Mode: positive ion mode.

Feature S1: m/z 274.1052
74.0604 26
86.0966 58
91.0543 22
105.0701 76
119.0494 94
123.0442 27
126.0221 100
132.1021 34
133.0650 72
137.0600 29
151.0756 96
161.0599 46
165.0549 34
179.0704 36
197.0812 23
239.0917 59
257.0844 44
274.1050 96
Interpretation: C13H17NNaO4+; most likely C13H17NO4 as [M+Na]+. No structure assigned. Class: Carboxylic acids and derivatives. Another ion of the same compound would help confirm this. Confidence 0.91. Retention time: 127 s.
Peaks: 74.0604: C3H8NO+; 86.0966: C5H12N+; 91.0543: C7H7+; 105.0701: C8H9+; 119.0494: C8H7O+; 123.0442: C7H7O2+; 132.1021: C6H14NO2+; 133.0650: C9H9O+; 137.0600: C8H9O2+; 151.0756: C9H11O2+; 161.0599: C10H9O2+; 165.0549: C9H9O3+; 179.0704: C10H11O3+ loss of C3H6NNaO; 197.0812: C10H13O4+ loss of C3H4NNa; 274.1050: C13H17NNaO4+ (precursor)

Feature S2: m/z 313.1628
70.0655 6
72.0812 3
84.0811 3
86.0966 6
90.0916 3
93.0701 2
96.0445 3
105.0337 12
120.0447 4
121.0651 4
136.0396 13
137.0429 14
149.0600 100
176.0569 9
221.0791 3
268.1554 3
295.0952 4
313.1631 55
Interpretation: Ion formula probably C14H26NaO6+. Another ion of the same compound would help confirm this. Confidence 0.54. Retention time: 131 s.
Peaks: 105.0337: C7H5O+; 149.0600: C9H9O2+; 313.1631: C14H26NaO6+ (precursor)

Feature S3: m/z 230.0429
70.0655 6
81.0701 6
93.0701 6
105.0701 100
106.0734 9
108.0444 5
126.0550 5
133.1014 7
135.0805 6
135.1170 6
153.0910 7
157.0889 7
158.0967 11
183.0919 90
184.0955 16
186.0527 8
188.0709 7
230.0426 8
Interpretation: Ion formula probably C10H9NNaO4+. Another ion of the same compound would help confirm this. Retention time: 129 s.

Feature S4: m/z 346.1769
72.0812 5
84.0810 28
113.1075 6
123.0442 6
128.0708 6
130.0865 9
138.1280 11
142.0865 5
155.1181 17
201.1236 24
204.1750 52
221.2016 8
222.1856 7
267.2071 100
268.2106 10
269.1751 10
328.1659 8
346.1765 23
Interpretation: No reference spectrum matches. Formula: undetermined. Fragments with one fitting formula: 155.1181 C8H15N2O+, 142.0865 C7H12NO2+, 138.1280 C9H16N+, 130.0865 C6H12NO2+, 128.0708 C6H10NO2+, 123.0442 C7H7O2+, 113.1075 C6H13N2+, 84.0810 C5H10N+. Possible markers: 84.0810 (lysine or pipecolate immonium). Retention time: 133 s.

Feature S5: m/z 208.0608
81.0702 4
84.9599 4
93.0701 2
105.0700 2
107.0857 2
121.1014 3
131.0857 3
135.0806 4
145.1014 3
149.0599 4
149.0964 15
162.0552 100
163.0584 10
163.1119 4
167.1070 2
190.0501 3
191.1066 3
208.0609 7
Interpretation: C10H10NO4+; most likely C10H9NO4 as [M+H]+. No structure assigned. Confidence 0.88. Retention time: 124 s.
Peaks: 149.0599: C9H9O2+ loss of CHNO2; 162.0552: C9H8NO2+ loss of CH2O2; 208.0609: C10H10NO4+ (precursor)

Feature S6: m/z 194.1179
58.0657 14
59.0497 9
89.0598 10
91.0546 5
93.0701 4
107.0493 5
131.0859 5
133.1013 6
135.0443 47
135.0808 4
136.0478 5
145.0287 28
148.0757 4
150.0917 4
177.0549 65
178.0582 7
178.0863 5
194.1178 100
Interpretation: Ion formula probably C11H16NO2+. Retention time: 123 s.

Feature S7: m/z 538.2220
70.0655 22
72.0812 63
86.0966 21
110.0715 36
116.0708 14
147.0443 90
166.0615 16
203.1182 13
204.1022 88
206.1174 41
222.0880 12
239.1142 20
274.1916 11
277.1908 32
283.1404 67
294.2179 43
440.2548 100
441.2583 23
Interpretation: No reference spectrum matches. Formula: undetermined. Fragments with one fitting formula: 116.0708 C5H10NO2+, 110.0715 C5H8N3+, 86.0966 C5H12N+, 72.0812 C4H10N+, 70.0655 C4H8N+. Possible markers: 110.0715 (histidine immonium), 86.0966 (leucine or isoleucine immonium), 70.0655 (proline immonium). Retention time: 125 s.

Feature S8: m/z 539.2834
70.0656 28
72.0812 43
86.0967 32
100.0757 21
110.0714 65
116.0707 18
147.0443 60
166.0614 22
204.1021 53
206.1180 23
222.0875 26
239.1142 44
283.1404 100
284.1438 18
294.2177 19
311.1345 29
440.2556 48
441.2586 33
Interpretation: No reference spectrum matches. Candidate ion formulas, none certain: C24H39N6O8+ 0.17. Fragments with one fitting formula: 116.0707 C5H10NO2+, 110.0714 C5H8N3+, 100.0757 C5H10NO+, 86.0967 C5H12N+, 72.0812 C4H10N+, 70.0656 C4H8N+. Possible markers: 110.0714 (histidine immonium), 86.0967 (leucine or isoleucine immonium), 70.0656 (proline immonium). Retention time: 125 s.

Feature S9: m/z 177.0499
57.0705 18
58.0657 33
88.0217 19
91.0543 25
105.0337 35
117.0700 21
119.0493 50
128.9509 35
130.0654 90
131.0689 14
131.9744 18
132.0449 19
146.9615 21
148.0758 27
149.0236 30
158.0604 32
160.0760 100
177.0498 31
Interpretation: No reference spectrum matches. Formula: undetermined. Fragments with one fitting formula: 130.0654 C9H8N+, 117.0700 C9H9+, 91.0543 C7H7+. Possible markers: 130.0654 (indole methylene), 91.0543 (benzyl or tropylium). Retention time: 125 s.

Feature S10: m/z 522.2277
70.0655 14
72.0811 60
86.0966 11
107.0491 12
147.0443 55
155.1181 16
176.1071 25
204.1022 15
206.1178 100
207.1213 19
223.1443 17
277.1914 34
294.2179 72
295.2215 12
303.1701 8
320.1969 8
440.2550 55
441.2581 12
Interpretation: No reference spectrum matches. Candidate ion formulas, none certain: C25H36N3O7S+ 0.39. Fragments with one fitting formula: 155.1181 C8H15N2O+, 107.0491 C7H7O+, 86.0966 C5H12N+, 72.0811 C4H10N+, 70.0655 C4H8N+. Retention time: 122 s.

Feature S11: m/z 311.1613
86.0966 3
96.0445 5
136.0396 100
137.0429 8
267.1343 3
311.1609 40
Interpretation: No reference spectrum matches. Candidate ion formulas, none certain: C15H23N2O5+ 0.15. Fragments with one fitting formula: 96.0445 C5H6NO+. Retention time: 131 s.

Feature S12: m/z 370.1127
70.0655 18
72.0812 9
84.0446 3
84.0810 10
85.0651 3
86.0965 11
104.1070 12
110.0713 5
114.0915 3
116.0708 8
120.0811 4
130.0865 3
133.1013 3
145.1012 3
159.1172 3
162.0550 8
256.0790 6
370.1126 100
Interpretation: Ion formula probably C15H17N5NaO5+. Another ion of the same compound would help confirm this. Confidence 0.70. Retention time: 127 s.
Peaks: 70.0655: C4H8N+; 72.0812: C4H10N+; 84.0446: C4H6NO+; 84.0810: C5H10N+; 85.0651: C5H9O+; 86.0965: C5H12N+; 110.0713: C5H8N3+; 114.0915: C6H12NO+; 116.0708: C5H10NO2+; 120.0811: C8H10N+; 130.0865: C6H12NO2+; 133.1013: C10H13+; 145.1012: C11H13+; 159.1172: C12H15+; 162.0550: C9H8NO2+; 370.1126: C15H17N5NaO5+ (precursor)

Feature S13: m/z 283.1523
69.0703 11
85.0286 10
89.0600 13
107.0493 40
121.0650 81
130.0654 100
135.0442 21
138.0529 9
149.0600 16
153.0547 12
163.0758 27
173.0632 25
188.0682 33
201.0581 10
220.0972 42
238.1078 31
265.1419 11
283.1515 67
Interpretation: Ion formula probably C13H24NaO5+. A better scan would help confirm this. Confidence 0.76. Retention time: 121 s.
Peaks: 69.0703: C5H9+; 85.0286: C4H5O2+; 89.0600: C4H9O2+; 107.0493: C7H7O+; 121.0650: C8H9O+; 135.0442: C8H7O2+; 149.0600: C9H9O2+; 153.0547: C8H9O3+; 163.0758: C10H11O2+; 265.1419: C13H22NaO4+ loss of H2O; 283.1515: C13H24NaO5+ (precursor)

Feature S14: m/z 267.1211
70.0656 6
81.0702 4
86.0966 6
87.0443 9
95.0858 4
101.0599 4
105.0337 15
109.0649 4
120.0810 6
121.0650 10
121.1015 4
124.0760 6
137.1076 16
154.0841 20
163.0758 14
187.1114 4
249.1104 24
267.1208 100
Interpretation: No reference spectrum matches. Formula: undetermined. Losses from the precursor: H2O to 249.1104. Fragments with one fitting formula: 137.1076 C8H13N2+, 124.0760 C7H10NO+, 121.0650 C8H9O+, 120.0810 C8H10N+, 109.0649 C7H9O+, 101.0599 C5H9O2+, 95.0858 C7H11+, 87.0443 C4H7O2+, 86.0966 C5H12N+, 81.0702 C6H9+, 70.0656 C4H8N+. Possible markers: 120.0810 (phenylalanine immonium), 86.0966 (leucine or isoleucine immonium), 70.0656 (proline immonium). Retention time: 122 s.

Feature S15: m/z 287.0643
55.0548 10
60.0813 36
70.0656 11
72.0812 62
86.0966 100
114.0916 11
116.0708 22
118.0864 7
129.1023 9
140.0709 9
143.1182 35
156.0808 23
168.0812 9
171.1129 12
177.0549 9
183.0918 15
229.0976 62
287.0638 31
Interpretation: Ion formula probably C12H12N2NaO5+. Another ion of the same compound would help confirm this. Retention time: 120 s.

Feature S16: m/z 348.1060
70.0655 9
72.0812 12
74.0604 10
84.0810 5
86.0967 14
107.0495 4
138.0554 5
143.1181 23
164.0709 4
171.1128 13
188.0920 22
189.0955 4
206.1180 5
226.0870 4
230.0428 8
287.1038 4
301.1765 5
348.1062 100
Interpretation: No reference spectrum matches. Formula: undetermined. Fragments with one fitting formula: 171.1128 C8H15N2O2+, 143.1181 C7H15N2O+, 138.0554 C7H8NO2+, 107.0495 C7H7O+, 86.0967 C5H12N+, 84.0810 C5H10N+, 74.0604 C3H8NO+, 72.0812 C4H10N+, 70.0655 C4H8N+. Possible markers: 86.0967 (leucine or isoleucine immonium), 84.0810 (lysine or pipecolate immonium), 70.0655 (proline immonium). Retention time: 122 s.

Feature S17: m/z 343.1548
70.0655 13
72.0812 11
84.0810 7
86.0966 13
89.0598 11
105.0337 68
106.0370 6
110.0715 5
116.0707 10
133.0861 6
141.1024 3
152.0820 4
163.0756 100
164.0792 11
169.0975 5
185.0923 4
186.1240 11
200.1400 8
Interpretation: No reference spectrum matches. Formula: undetermined. Fragments with one fitting formula: 169.0975 C8H13N2O2+, 133.0861 C6H13O3+, 116.0707 C5H10NO2+, 110.0715 C5H8N3+, 89.0598 C4H9O2+, 86.0966 C5H12N+, 84.0810 C5H10N+, 72.0812 C4H10N+, 70.0655 C4H8N+. Retention time: 120 s.

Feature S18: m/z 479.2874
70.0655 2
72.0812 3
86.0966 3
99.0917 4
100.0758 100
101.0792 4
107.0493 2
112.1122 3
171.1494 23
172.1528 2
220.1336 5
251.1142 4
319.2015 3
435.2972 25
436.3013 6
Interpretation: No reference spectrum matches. Formula: undetermined. Losses from the precursor: CO2 to 435.2972. Fragments with one fitting formula: 171.1494 C9H19N2O+, 100.0758 C5H10NO+. Retention time: 124 s.

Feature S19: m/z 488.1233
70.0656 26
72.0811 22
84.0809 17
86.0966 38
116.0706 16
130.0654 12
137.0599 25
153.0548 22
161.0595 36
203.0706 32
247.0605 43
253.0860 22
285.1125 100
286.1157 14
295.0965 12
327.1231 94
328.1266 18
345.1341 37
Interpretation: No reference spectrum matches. Formula: undetermined. Fragments with one fitting formula: 153.0548 C8H9O3+, 137.0599 C8H9O2+, 130.0654 C9H8N+, 116.0706 C5H10NO2+, 86.0966 C5H12N+, 84.0809 C5H10N+, 72.0811 C4H10N+, 70.0656 C4H8N+. Possible markers: 86.0966 (leucine or isoleucine immonium), 84.0809 (lysine or pipecolate immonium), 70.0656 (proline immonium). Retention time: 128 s.

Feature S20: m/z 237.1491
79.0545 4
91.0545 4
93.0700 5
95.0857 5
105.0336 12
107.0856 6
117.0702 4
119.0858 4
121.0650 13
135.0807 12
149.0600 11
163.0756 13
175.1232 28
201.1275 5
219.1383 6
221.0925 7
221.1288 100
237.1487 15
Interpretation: C14H21O3+; most likely C14H20O3 as [M+H]+. No structure assigned. Some main peaks are unassigned, so the spectrum may be mixed. Retention time: 129 s.

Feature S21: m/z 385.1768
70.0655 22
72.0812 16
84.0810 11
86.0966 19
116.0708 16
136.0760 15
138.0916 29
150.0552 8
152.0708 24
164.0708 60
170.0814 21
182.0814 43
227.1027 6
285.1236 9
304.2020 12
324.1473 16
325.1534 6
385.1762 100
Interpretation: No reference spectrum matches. Candidate ion formulas, none certain: C21H25N2O5+ 0.39. Fragments with one fitting formula: 170.0814 C8H12NO3+, 152.0708 C8H10NO2+, 138.0916 C8H12NO+, 136.0760 C8H10NO+, 116.0708 C5H10NO2+, 86.0966 C5H12N+, 84.0810 C5H10N+, 72.0812 C4H10N+, 70.0655 C4H8N+. Possible markers: 136.0760 (tyrosine immonium), 86.0966 (leucine or isoleucine immonium), 84.0810 (lysine or pipecolate immonium). Retention time: 129 s.

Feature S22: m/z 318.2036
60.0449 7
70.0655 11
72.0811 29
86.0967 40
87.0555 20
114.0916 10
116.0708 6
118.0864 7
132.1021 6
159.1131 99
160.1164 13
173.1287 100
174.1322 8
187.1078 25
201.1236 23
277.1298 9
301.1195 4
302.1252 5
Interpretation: Tentatively Ser-Val-Leu, CC(C)CC(NC(=O)C(NC(=O)C(N)CO)C(C)C)C(=O)O or a related isomer (C14H27N3O5, [M+H]+). Class: Carboxylic acids and derivatives. Confidence 0.51. Retention time: 122 s.
Peaks: 60.0449: C2H6NO+; 70.0655: C4H8N+; 72.0811: C4H10N+; 86.0967: C5H12N+; 87.0555: C3H7N2O+; 114.0916: C6H12NO+; 116.0708: C5H10NO2+; 118.0864: C5H12NO2+; 132.1021: C6H14NO2+; 159.1131: C7H15N2O2+; 173.1287: C8H17N2O2+; 187.1078: C8H15N2O3+; 201.1236: C9H17N2O3+
Candidates for C14H27N3O5 [M+H]+, with the chance of each: 20% Ser-Val-Ile, CCC(C)C(NC(=O)C(NC(=O)C(N)CO)C(C)C)C(=O)O; 15% Ser-Val-Leu, CC(C)CC(NC(=O)C(NC(=O)C(N)CO)C(C)C)C(=O)O; 7% Ser-Leu-Val, CC(C)CC(NC(=O)C(N)CO)C(=O)NC(C(=O)O)C(C)C; 58% other

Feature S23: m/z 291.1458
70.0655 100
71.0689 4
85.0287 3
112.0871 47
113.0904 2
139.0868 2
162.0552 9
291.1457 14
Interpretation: Ion formula probably C14H19N4O3+. The call may need more than this one scan. Confidence 0.61. Retention time: 132 s.
Peaks: 70.0655: C4H8N+; 112.0871: C5H10N3+; 162.0552: C9H8NO2+; 291.1457: C14H19N4O3+ (precursor)
Candidates for C14H18N4O3 [M+H]+, with the chance of each: 11% N=C(N)NCC(O)CC(=O)NC(=O)C=Cc1ccccc1 (in silico); 89% other

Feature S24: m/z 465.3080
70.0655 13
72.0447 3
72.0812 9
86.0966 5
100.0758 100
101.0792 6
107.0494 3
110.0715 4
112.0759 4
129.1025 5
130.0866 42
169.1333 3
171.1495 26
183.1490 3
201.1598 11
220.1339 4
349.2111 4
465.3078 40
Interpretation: C24H41N4O5+; most likely C24H40N4O5 as [M+H]+. No structure assigned. Confidence 0.75. Retention time: 121 s.
Peaks: 70.0655: C4H8N+; 72.0812: C4H10N+; 86.0966: C5H12N+; 100.0758: C5H10NO+; 129.1025: C6H13N2O+; 130.0866: C6H12NO2+; 171.1495: C9H19N2O+; 201.1598: C10H21N2O2+; 220.1339: C13H18NO2+; 465.3078: C24H41N4O5+ (precursor)
Candidates for C24H40N4O5 [M+H]+, with the chance of each: 11% CC(=O)NCCCNCCCCN(CCCNC(=O)C(C)O)C(=O)CCc1ccc(O)cc1 (in silico); 89% other

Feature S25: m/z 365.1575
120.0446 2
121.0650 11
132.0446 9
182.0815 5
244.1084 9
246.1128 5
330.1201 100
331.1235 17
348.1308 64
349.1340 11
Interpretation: Ion formula probably C15H21N6O5+. Confidence 0.71. Retention time: 127 s.
Peaks: 121.0650: C8H9O+; 132.0446: C8H6NO+; 182.0815: C9H12NO3+; 244.1084: C13H14N3O2+; 330.1201: C15H16N5O4+ loss of H2O + NH3; 348.1308: C15H18N5O5+ loss of NH3

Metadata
Source: Mus musculus
Mass spectrometer: Q Exactive
Preparation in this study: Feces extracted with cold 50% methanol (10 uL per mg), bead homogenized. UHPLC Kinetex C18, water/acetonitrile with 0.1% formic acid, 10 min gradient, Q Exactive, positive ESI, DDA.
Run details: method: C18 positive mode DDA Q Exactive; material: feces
Data set: Maternal Infant Mouse Antibiotics
